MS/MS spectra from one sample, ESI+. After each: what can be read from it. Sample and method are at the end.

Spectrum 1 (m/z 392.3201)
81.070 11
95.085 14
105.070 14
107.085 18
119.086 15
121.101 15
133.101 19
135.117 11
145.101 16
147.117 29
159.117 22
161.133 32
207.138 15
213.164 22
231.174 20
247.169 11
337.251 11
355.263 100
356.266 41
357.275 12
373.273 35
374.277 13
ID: Low-mass fragments fit 161.133 C12H17+, 159.117 C12H15+, 147.117 C11H15+, 145.101 C11H13+, 135.117 C10H15+, 133.101 C10H13+, 119.086 C9H11+, 107.085 C8H11+, 105.070 C8H9+, 95.085 C7H11+, 81.070 C6H9+. Formula: undetermined. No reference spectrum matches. Retention 4.3 min.

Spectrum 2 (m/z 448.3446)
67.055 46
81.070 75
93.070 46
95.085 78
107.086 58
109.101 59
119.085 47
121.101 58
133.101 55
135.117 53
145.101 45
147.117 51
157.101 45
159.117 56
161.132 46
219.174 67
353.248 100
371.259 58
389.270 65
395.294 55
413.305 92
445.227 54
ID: Best ion formula, uncertain: C27H46NO4+. This scan alone may not settle the call. Confidence 0.74. Retention 4.3 min.
Peak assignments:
  m/z 67.055 C5H7+
  m/z 81.070 C6H9+
  m/z 93.070 C7H9+
  m/z 95.085 C7H11+
  m/z 107.086 C8H11+
  m/z 109.101 C8H13+
  m/z 119.085 C9H11+
  m/z 133.101 C10H13+
  m/z 135.117 C10H15+
  m/z 145.101 C11H13+
  m/z 147.117 C11H15+
  m/z 157.101 C12H13+
  m/z 159.117 C12H15+
  m/z 161.132 C12H17+
  m/z 219.174 C15H23O+
  m/z 353.248 C24H33O2+ (C3H13NO2 lost)
  m/z 371.259 C24H35O3+ (C3H11NO lost)
  m/z 389.270 C24H37O4+ (C3H9N lost)
  m/z 395.294 C27H39O2+ (2 H2O + NH3 lost)
  m/z 413.305 C27H41O3+ (H2O + NH3 lost)

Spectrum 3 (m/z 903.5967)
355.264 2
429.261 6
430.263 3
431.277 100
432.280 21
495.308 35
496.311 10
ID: Best ion formula, uncertain: C50H83N2O12+. This ion alone may not settle the call. Confidence 0.66. Retention 4.3 min.

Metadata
Sample origin: Mus musculus
Instrument: Q Exactive
Study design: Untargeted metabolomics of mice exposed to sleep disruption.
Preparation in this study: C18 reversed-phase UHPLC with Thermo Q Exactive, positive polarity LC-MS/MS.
Treatment: sleep disruption (group not specified)
Strain: C57BL/6N
Method: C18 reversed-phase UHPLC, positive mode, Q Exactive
Dataset: ONR MouseStudy
Keywords: Sleep disruption
